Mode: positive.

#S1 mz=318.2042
ABUNDANT, over 40%: 102.091 [C5H12NO+], 209.135, 214.136, 245.154 [C14H19N3O+•]
LESS ABUNDANT, 10 to 40%: 86.096 [C5H12N+], 110.071 [C5H8N3+], 114.092 [C6H12NO+], 128.108 [C7H14NO+], 129.104, 136.076 [C8H10NO+], 173.093 [C7H13N2O3+], 176.083 [C11H12O2+•], 215.141, 246.155
Call: Best ion formula, uncertain: C14H28N3O5+. This scan alone may not settle the call. Confidence 0.56. Observed at 107 s.
Candidates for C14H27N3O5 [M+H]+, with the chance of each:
- Ser-Ile-Val, CCC(C)C(NC(=O)C(N)CO)C(=O)NC(C(=O)O)C(C)C 0.11
- Ser-Leu-Val, CC(C)CC(NC(=O)C(N)CO)C(=O)NC(C(=O)O)C(C)C 0.08
- Leu-Ser-Val, CC(C)CC(N)C(=O)NC(CO)C(=O)NC(C(=O)O)C(C)C 0.06
- Ile-Ser-Val, CCC(C)C(N)C(=O)NC(CO)C(=O)NC(C(=O)O)C(C)C 0.04
- something else 0.71

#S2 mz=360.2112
ABUNDANT, over 40%: 86.095, 120.080 [C8H10N+], 132.103 [C6H14NO2+], 183.114 [C9H15N2O2+], 197.129 [C10H17N2O2+], 201.124 [C9H17N2O3+]
LESS ABUNDANT, 10 to 40%: 102.055 [C4H8NO2+], 116.071 [C5H10NO2+], 129.102 [C6H13N2O+], 130.089, 136.078, 172.111 [C12H14N+], 217.133, 243.134 [C11H19N2O4+]
Call: Ion C16H30N3O6+, likely [M+H]+ of C16H29N3O6; structure open. Confidence 0.86. Observed at 112 s.

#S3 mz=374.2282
ABUNDANT, over 40%: 86.097 [C5H12N+], 102.056, 197.128 [C10H17N2O2+], 215.140 [C10H19N2O3+], 243.134 [C11H19N2O4+]
LESS ABUNDANT, 10 to 40%: 120.081 [C8H10N+], 129.103 [C6H13N2O+], 132.082 [C9H10N+], 132.101, 136.078, 143.117, 159.093, 170.119 [C9H16NO2+], 171.116 [C13H15+]
Call: Best ion formula, uncertain: C17H32N3O6+. Confidence 0.75. Observed at 118 s.
Candidates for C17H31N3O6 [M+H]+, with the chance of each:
- Glu-Ile-Leu, CCC(C)C(NC(=O)C(N)CCC(=O)O)C(=O)NC(CC(C)C)C(=O)O 0.08
- Ile-Glu-Ile, CCC(C)C(N)C(=O)NC(CCC(=O)O)C(=O)NC(C(=O)O)C(C)CC 0.07
- Leu-Glu-Ile, CCC(C)C(NC(=O)C(CCC(=O)O)NC(=O)C(N)CC(C)C)C(=O)O 0.06
- Ile-Glu-Leu, CCC(C)C(N)C(=O)NC(CCC(=O)O)C(=O)NC(CC(C)C)C(=O)O 0.06
- something else 0.73

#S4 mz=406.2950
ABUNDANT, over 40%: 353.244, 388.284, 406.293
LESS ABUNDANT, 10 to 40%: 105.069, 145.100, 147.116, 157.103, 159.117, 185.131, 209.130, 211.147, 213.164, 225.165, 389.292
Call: Fragments with one fitting formula: 159.117 C12H15+, 147.116 C11H15+. Observed at 136 s.

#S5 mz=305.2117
ABUNDANT, over 40%: 147.117 [C11H15+], 159.118 [C12H15+]
LESS ABUNDANT, 10 to 40%: 93.068, 105.072, 119.084, 133.098, 135.116, 145.104, 149.132 [C11H17+], 157.100, 171.120, 180.102, 205.122 [C13H17O2+], 235.133 [C14H19O3+ (C5H10 lost)]
Call: Best ion formula, uncertain: C19H29O3+. Confidence 0.80. Observed at 160 s.

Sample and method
Species: Mus musculus
Acquired on: impact
Material: feces
Genotype: ApoE knockout
Data set: ApoE-Knockout Mice Hypoxia Antibiotics
